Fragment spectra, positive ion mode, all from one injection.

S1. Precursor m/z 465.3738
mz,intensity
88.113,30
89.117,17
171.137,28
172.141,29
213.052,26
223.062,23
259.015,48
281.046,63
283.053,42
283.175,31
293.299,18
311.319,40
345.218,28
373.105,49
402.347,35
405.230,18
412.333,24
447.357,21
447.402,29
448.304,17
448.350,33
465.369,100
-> Neutral losses: NH3 to 448.350. Low-mass fragments fit 88.113 C5H14N+. Formula: undetermined. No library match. It comes off at 2.1 min.

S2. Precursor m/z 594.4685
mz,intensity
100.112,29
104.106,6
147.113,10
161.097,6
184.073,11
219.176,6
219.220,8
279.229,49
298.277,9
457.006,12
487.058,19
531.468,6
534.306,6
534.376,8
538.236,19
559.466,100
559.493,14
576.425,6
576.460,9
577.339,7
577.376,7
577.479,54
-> Low-mass fragments fit 104.106 C5H14NO+, 100.112 C6H14N+. Formula: undetermined. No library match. It comes off at 4.0 min.

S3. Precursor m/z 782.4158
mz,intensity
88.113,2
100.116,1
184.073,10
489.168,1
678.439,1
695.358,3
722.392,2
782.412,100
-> Neutral losses: C2H4O2 to 722.392. Low-mass fragments fit 88.113 C5H14N+. Formula: undetermined. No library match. It comes off at 4.1 min.

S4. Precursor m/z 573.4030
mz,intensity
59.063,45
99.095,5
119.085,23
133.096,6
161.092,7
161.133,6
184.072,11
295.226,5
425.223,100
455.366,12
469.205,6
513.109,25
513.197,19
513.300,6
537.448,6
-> Low-mass fragments fit 161.133 C12H17+, 119.085 C9H11+. Formula: undetermined. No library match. It comes off at 4.2 min.

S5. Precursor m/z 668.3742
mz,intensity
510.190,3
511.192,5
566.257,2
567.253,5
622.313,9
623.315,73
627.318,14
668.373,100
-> Neutral losses: C2H7N to 623.315. Candidate ion formulas, none certain: C31H59NO12P+ (72% of fragment height). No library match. It comes off at 4.7 min.

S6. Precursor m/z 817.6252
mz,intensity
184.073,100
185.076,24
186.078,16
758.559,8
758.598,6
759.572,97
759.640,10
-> Main product ions: 759.572 C46H80O6P+, 184.073 C5H15NO4P+. Likely formula C48H85N2O6P ([M+H]+, ion C48H86N2O6P+). Confidence 0.74. It comes off at 7.5 min.

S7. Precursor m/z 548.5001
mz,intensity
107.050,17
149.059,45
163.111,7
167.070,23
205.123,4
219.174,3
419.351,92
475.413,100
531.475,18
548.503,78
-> Neutral losses: NH3 to 531.475. Likely Irganox 1076, CCCCCCCCCCCCCCCCCCOC(=O)CCc1cc(C(C)(C)C)c(O)c(C(C)(C)C)c1 or a close isomer (C35H62O3, [M+NH4]+). Class: Fatty Acyls. Confidence 0.87. It comes off at 8.1 min.
Candidates for C35H62O3 [M+NH4]+, with the chance of each: Irganox 1076, CCCCCCCCCCCCCCCCCCOC(=O)CCc1cc(C(C)(C)C)c(O)c(C(C)(C)C)c1 (0.39); octadecyl 3-(2,3-ditert-butyl-4-hydroxyphenyl)propanoate, CCCCCCCCCCCCCCCCCCOC(=O)CCc1ccc(O)c(C(C)(C)C)c1C(C)(C)C (0.03); not listed (0.58)

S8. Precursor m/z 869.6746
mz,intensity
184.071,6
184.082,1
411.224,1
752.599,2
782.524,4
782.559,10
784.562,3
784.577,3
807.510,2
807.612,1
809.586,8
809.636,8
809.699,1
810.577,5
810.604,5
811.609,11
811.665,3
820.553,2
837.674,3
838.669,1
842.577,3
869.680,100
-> Neutral losses: C3H9N to 810.604. Peaks explained: 811.665 C47H92N2O6P+, 810.604 C46H85NO8P+, 809.636 C48H90O7P+. Ion formula probably C49H94N2O8P+. It comes off at 8.5 min.

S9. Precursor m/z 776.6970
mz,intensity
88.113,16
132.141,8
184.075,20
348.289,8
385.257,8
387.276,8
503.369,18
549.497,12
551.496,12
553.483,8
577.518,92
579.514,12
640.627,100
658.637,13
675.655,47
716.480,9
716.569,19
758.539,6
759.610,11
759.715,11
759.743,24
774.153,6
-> Low-mass fragments fit 88.113 C5H14N+. Formula: undetermined. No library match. It comes off at 9.2 min.

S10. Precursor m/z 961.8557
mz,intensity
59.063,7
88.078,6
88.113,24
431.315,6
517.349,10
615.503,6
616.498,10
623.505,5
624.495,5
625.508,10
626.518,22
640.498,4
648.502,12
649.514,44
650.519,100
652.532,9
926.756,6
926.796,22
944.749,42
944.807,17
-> Ion formula probably C59H113N2O7+. This ion alone may not settle the call. Confidence 0.68. It comes off at 9.6 min.

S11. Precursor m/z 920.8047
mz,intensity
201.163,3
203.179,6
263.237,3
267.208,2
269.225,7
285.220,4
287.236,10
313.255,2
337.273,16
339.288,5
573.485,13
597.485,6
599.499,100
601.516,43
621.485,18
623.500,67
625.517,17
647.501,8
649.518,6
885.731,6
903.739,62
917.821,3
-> Ion formula probably C60H106NO5+. This ion alone may not settle the call. Confidence 0.52. It comes off at 9.9 min.

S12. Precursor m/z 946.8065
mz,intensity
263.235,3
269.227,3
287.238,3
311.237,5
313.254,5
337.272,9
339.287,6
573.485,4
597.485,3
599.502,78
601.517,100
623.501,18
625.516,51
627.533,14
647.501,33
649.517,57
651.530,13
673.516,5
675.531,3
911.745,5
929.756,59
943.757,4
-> Ion formula probably C56H109NNaO8+. This ion alone may not settle the call. It comes off at 10.0 min.

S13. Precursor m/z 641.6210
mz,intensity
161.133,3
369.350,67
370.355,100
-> Candidate ion formulas, none certain: C42H82NaO2+ (89% of fragment height). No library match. It comes off at 10.6 min.

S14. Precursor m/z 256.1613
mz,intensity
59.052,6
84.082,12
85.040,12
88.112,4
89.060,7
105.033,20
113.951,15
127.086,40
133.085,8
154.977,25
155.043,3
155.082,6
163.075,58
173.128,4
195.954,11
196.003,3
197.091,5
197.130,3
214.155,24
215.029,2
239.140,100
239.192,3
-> Low-mass fragments fit 89.060 C4H9O2+. Formula: undetermined. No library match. It comes off at 12.6 min.

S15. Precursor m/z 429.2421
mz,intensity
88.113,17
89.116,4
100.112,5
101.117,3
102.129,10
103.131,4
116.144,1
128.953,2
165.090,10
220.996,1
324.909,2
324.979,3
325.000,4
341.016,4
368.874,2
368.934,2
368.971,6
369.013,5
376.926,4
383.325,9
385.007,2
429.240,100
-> Low-mass fragments fit 116.144 C7H18N+, 100.112 C6H14N+, 88.113 C5H14N+. Formula: undetermined. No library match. It comes off at 16.2 min.

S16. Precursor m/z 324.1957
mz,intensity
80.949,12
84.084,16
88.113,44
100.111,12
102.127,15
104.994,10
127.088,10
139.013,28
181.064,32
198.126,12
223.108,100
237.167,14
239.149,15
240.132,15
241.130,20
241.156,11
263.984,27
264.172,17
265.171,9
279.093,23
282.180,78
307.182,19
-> Low-mass fragments fit 102.127 C6H16N+, 100.111 C6H14N+, 88.113 C5H14N+. Formula: undetermined. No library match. It comes off at 16.3 min.

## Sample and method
Sample: method: reversed-phase LC-MS, positive mode, QTOF; run type: pooled QC
Data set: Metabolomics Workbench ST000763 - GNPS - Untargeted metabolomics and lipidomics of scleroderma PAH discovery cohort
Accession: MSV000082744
